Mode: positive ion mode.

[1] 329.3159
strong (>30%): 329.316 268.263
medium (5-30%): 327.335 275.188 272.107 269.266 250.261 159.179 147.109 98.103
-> [M+H]+ of C19H40N2O2; a weak lead is N,N-dimethyl-3-(tetradecanoylamino)propan-1-amine oxide, CCCCCCCCCCCCCC(=O)NCCC[N+](C)(C)[O-] or something close to it. This scan alone may not settle the call. RT 339 s.
Peaks: m/z 268.263 C17H34NO+; m/z 329.316 C19H41N2O2+ (precursor)
Candidates for C19H40N2O2 [M+H]+, with the chance of each: N,N-dimethyl-3-(tetradecanoylamino)propan-1-amine oxide, CCCCCCCCCCCCCC(=O)NCCC[N+](C)(C)[O-] (68%); other (32%)

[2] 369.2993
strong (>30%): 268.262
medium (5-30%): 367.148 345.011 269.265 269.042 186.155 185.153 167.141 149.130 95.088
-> The ion is C22H41O4+. This scan alone may not settle the call. RT 345 s.

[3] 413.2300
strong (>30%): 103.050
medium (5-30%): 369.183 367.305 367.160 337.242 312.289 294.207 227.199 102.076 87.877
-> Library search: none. Formula: undetermined. RT 346 s.

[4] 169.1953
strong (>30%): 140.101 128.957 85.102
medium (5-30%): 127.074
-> The ion is C12H25+. Much of the strong signal is not assigned to this ion. RT 349 s.

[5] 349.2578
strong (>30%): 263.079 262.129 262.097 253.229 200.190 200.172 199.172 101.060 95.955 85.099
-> Best ion formula, uncertain: C18H37O6+. This scan alone may not settle the call. Much of the strong signal is not assigned to this ion. RT 351 s.

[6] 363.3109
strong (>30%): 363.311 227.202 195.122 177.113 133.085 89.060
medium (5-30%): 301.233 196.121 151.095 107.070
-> [M+H]+ of C20H42O5; a weak lead is 3,6,9,12-Tetraoxatetracosan-1-ol, CCCCCCCCCCCCOCCOCCOCCOCCO or something close to it. Likely class: Organooxygen compounds. RT 367 s.
Peaks: m/z 107.070 C4H11O3+; m/z 151.095 C6H15O4+; m/z 195.122 C8H19O5+; m/z 363.311 C20H43O5+ (precursor)
Candidates for C20H42O5 [M+H]+, with the chance of each: 3,6,9,12-Tetraoxatetracosan-1-ol, CCCCCCCCCCCCOCCOCCOCCOCCO (31%); 2-[2-[2-[2-(4-methylundecoxy)ethoxy]ethoxy]ethoxy]ethanol, CCCCCCCC(C)CCCOCCOCCOCCOCCO (15%); 2-[2-[2-[2-(8-methylundecoxy)ethoxy]ethoxy]ethoxy]ethanol, CCCC(C)CCCCCCCOCCOCCOCCOCCO (3%); other (51%)

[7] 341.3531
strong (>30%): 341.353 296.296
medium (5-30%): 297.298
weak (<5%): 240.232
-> [M+H]+ of C21H44N2O; probably N-[3-(dimethylamino)propyl]hexadecanamide, CCCCCCCCCCCCCCCC(=O)NCCCN(C)C or a near isomer. Likely class: Fatty Acyls. RT 375 s.
Peaks: m/z 296.296 C19H38NO+; m/z 341.353 C21H45N2O+ (precursor)
Candidates for C21H44N2O [M+H]+, with the chance of each: N-[3-(dimethylamino)propyl]hexadecanamide, CCCCCCCCCCCCCCCC(=O)NCCCN(C)C (71%); other (29%)

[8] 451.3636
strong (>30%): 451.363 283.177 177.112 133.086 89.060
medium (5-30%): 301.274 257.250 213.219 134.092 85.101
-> [M+H]+ of C24H50O7; a weak lead is Hexaethylene glycol monododecyl ether, CCCCCCCCCCCCOCCOCCOCCOCCOCCOCCO or something close to it. RT 378 s.
Peaks: m/z 85.101 C6H13+; m/z 283.177 C12H27O7+; m/z 301.274 C18H37O3+; m/z 451.363 C24H51O7+ (precursor)
Candidates for C24H50O7 [M+H]+, with the chance of each: Hexaethylene glycol monododecyl ether, CCCCCCCCCCCCOCCOCCOCCOCCOCCOCCO (43%); other (57%)

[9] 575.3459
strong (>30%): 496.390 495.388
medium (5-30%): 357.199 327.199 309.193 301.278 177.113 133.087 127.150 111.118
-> [M+H]+ of C26H54O11S; a weak lead is CCCCCCCCCCCCOCCOCCOCCOCCOCCOCCOCCOS(=O)(=O)O or something close to it. This scan alone may not settle the call. RT 383 s.
Peaks: m/z 111.118 C8H15+; m/z 133.087 C6H13O3+; m/z 177.113 C8H17O4+; m/z 309.193 C14H29O7+; m/z 327.199 C14H31O8+; m/z 495.388 C26H55O8+
Candidates for C26H54O11S [M+H]+, with the chance of each: CCCCCCCCCCCCOCCOCCOCCOCCOCCOCCOCCOS(=O)(=O)O (68%); other (32%)

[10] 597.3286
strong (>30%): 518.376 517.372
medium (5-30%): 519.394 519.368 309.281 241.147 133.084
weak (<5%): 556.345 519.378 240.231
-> Best ion formula, uncertain: C26H54NaO11S+. Another ion of the same compound would help confirm this. RT 383 s.
Peaks: m/z 133.084 C6H13O3+; m/z 309.281 C20H37O2+; m/z 517.372 C26H54NaO8+

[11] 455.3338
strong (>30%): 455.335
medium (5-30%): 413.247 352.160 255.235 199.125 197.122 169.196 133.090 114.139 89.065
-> Best ion formula, uncertain: C24H48NaO6+. Another ion of the same compound would help confirm this. RT 403 s.

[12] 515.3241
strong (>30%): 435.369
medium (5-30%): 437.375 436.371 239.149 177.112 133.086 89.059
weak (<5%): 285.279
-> [M+H]+ of C24H50O9S; a weak lead is CCCCCCCCCCCCCCOCCOCCOCCOCCOCCOS(=O)(=O)O or something close to it. Likely class: Organic sulfuric acids and derivatives. RT 419 s.
Peaks: m/z 89.059 C4H9O2+; m/z 133.086 C6H13O3+; m/z 177.112 C8H17O4+; m/z 239.149 C10H23O6+; m/z 435.369 C24H51O6+
Candidates for C24H50O9S [M+H]+, with the chance of each: CCCCCCCCCCCCCCOCCOCCOCCOCCOCCOS(=O)(=O)O (61%); other (39%)

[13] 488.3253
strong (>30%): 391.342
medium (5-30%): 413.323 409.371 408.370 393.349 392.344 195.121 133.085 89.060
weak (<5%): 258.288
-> [M+NH4]+ of C22H46O8S; a weak lead is CCCCCCCCCCCCCCOCCOCCOCCOCCOS(=O)(=O)O or something close to it. Likely class: Organic sulfuric acids and derivatives. RT 419 s.
Peaks: m/z 89.060 C4H9O2+; m/z 133.085 C6H13O3+; m/z 391.342 C22H47O5+
Candidates for C22H46O8S [M+NH4]+, with the chance of each: CCCCCCCCCCCCCCOCCOCCOCCOCCOS(=O)(=O)O (59%); other (41%)

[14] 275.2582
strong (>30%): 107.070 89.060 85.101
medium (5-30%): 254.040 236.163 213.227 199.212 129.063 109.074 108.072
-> [M+H]+ of C16H34O3; probably 2-(2-dodecoxyethoxy)ethanol, CCCCCCCCCCCCOCCOCCO or a near isomer. Likely class: Organooxygen compounds. This scan alone may not settle the call. RT 419 s.
Peaks: m/z 85.101 C6H13+; m/z 107.070 C4H11O3+
Candidates for C16H34O3 [M+H]+, with the chance of each: 2-(2-dodecoxyethoxy)ethanol, CCCCCCCCCCCCOCCOCCO (71%); other (29%)

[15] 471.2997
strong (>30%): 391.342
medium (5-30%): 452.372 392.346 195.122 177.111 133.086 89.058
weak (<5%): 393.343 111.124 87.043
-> [M+H]+ of C22H46O8S; a weak lead is CCCCCCCCCCCCCCOCCOCCOCCOCCOS(=O)(=O)O or something close to it. Likely class: Organic sulfuric acids and derivatives. RT 420 s.
Peaks: m/z 89.058 C4H9O2+; m/z 133.086 C6H13O3+; m/z 177.111 C8H17O4+; m/z 195.122 C8H19O5+; m/z 391.342 C22H47O5+
Candidates for C22H46O8S [M+H]+, with the chance of each: CCCCCCCCCCCCCCOCCOCCOCCOCCOS(=O)(=O)O (69%); other (31%)

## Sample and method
Species named by the depositors: Homo sapiens
Mass spectrometer: maXis
Study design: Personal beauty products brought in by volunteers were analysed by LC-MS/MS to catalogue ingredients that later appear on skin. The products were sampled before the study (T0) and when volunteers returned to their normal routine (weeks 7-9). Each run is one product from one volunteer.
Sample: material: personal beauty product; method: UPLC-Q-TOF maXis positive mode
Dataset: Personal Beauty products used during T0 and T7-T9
